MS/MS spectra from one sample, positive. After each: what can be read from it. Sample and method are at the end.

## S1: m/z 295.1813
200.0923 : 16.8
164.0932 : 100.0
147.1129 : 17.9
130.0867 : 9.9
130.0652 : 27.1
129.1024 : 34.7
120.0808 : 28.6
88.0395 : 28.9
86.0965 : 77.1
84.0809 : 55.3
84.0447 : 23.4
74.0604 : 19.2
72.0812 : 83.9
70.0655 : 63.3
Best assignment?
By mass alone: 130.0652 C9H8N+, 129.1024 C6H13N2O+, 120.0808 C8H10N+, 88.0395 C3H6NO2+, 86.0965 C5H12N+, 84.0809 C5H10N+, 72.0812 C4H10N+, 70.0655 C4H8N+. RT = 0.8 min

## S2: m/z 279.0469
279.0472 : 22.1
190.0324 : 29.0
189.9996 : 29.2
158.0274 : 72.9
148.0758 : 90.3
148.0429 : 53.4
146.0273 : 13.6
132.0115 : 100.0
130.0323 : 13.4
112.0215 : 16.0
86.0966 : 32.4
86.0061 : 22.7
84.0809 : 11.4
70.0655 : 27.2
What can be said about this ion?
Peaks explained: 158.0274 C6H8NO2S+, 148.0758 C9H10NO+, 148.0429 C5H10NO2S+, 132.0115 C4H6NO2S+. Ion C9H15N2O4S2+, likely [M+H]+ of C9H14N2O4S2; structure open. RT = 0.9 min.
Chance of each structure for C9H14N2O4S2 [M+H]+: 0.20 O=C(O)C1CSC(CC2NC(C(=O)O)CS2)N1 (in silico) | 0.80 other

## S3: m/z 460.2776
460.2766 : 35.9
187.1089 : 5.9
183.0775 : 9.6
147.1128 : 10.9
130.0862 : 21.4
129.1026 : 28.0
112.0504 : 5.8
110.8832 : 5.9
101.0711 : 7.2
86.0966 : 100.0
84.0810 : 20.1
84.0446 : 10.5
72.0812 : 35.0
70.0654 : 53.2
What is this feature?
Ion C20H38N5O7+, likely [M+H]+ of C20H37N5O7; structure open. A better scan would help confirm this. RT = 0.9 min

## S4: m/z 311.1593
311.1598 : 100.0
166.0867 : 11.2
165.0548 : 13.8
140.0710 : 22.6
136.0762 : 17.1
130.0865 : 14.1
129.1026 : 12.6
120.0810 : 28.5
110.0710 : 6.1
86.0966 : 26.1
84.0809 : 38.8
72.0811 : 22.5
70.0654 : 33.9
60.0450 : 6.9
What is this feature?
Tentative composition C15H23N2O5+. RT = 0.8 min

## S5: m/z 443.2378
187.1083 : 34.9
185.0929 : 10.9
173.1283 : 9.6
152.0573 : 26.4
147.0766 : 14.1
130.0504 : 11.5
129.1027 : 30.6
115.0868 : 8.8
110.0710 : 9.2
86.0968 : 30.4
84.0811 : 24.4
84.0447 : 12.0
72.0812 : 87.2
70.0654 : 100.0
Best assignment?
By mass alone: 147.0766 C5H11N2O3+, 130.0504 C5H8NO3+, 129.1027 C6H13N2O+, 86.0968 C5H12N+, 84.0811 C5H10N+, 84.0447 C4H6NO+, 72.0812 C4H10N+, 70.0654 C4H8N+. RT = 0.9 min

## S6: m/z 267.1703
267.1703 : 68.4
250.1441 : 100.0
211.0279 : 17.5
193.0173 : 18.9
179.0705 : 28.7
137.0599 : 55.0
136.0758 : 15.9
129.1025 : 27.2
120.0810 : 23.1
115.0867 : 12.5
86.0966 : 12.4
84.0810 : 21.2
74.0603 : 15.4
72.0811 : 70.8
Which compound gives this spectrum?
Tentatively COc1cc(CCC(=O)NCCCCN)ccc1O (C14H22N2O3, [M+H]+). Likely class: Phenols. RT = 0.9 min.
Chance of each structure for C14H22N2O3 [M+H]+: 0.58 COc1cc(CCC(=O)NCCCCN)ccc1O | 0.04 COc1ccc(CCC(=O)NCCCCN)cc1O (in silico) | 0.38 other

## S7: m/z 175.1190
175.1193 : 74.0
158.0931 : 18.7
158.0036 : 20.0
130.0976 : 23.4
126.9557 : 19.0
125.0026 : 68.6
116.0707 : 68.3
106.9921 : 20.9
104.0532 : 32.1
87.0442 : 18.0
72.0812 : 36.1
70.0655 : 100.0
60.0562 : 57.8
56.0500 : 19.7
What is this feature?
[M+H]+ of C6H14N4O2; a weak lead is Arginine, NC(N)=NCCCC(N)C(=O)O or something close to it. Likely class: Carboxylic acids and derivatives. RT = 0.9 min.
Chance of each structure for C6H14N4O2 [M+H]+: 0.45 Arginine, NC(N)=NCCCC(N)C(=O)O | 0.55 other

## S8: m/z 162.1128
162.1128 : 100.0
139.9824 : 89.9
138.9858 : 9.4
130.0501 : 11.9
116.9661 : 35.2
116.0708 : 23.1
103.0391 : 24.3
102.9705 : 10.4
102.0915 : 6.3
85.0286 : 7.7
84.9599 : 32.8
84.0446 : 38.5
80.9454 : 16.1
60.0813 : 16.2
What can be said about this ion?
Ion formula C7H16NO3+; adduct and structure open. RT = 0.7 min

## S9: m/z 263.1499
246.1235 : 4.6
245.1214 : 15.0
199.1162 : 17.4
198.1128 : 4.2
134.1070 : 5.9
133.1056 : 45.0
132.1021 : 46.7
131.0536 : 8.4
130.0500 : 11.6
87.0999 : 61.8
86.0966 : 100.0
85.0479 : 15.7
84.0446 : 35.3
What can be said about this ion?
By mass alone: 132.1021 C6H14NO2+, 86.0966 C5H12N+, 84.0446 C4H6NO+. RT = 1.0 min

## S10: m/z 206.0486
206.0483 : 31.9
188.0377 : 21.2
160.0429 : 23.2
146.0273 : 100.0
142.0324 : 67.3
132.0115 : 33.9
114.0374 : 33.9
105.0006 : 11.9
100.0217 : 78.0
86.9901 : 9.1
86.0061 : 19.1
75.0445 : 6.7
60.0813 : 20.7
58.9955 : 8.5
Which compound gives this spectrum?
Main product ions: 146.0273 C5H8NO2S+, 142.0324 C6H8NOS+, 132.0115 C4H6NO2S+, 100.0217 C4H6NS+. Ion C7H12NO4S+, likely [M+H]+ of C7H11NO4S; structure open. Likely class: Carboxylic acids and derivatives. RT = 0.7 min.
Chance of each structure for C7H11NO4S [M+H]+: 0.09 CC(C(=O)O)C1NC(C(=O)O)CS1 (in silico) | 0.06 CC(=O)C(O)C1NC(C(=O)O)CS1 (in silico) | 0.85 other

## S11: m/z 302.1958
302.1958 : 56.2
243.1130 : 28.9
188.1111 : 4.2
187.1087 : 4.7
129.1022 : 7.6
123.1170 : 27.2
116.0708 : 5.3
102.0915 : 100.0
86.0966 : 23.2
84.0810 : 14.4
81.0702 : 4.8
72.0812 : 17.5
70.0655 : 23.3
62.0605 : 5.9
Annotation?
Tentative composition C15H28NO5+. A better scan would help confirm this. RT = 0.6 min

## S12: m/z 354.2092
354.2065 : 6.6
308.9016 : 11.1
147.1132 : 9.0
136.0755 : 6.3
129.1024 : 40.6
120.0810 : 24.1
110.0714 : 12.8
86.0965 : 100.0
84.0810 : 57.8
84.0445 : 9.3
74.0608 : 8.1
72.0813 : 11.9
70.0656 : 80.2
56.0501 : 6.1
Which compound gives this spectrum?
Ranked ion formulas (unconfirmed): C19H32NO3S+ (70% of fragment height). By mass alone: 129.1024 C6H13N2O+, 120.0810 C8H10N+, 110.0714 C5H8N3+, 86.0965 C5H12N+, 84.0810 C5H10N+, 84.0445 C4H6NO+, 72.0813 C4H10N+, 70.0656 C4H8N+. RT = 0.9 min

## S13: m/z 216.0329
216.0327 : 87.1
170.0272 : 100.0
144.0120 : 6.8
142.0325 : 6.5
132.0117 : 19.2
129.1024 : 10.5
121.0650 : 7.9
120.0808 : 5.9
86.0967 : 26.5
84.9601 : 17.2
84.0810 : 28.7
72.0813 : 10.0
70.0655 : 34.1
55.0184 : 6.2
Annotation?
Tentative composition C8H10NO4S+. RT = 0.7 min.
Chance of each structure for C8H11NO5S [M+H-H2O]+: 0.30 O=C(O)CCC(=O)N1CSCC1C(=O)O | 0.70 other

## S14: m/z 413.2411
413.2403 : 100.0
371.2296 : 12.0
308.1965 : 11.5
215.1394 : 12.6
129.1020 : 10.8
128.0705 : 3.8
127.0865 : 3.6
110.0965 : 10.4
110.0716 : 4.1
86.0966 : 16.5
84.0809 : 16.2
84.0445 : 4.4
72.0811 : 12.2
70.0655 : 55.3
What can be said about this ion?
Ranked ion formulas (unconfirmed): C22H34N2NaO4+ (87% of fragment height). By mass alone: 129.1020 C6H13N2O+, 110.0965 C7H12N+, 110.0716 C5H8N3+, 86.0966 C5H12N+, 84.0809 C5H10N+, 84.0445 C4H6NO+, 72.0811 C4H10N+, 70.0655 C4H8N+. RT = 0.9 min

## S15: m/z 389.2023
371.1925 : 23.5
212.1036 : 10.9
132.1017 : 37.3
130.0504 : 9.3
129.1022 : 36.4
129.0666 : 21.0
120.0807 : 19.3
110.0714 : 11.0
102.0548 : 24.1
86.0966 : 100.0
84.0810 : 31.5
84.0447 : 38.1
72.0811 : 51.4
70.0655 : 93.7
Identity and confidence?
Ion C16H29N4O7+, likely [M+H]+ of C16H28N4O7; structure open. A better scan would help confirm this. RT = 0.9 min
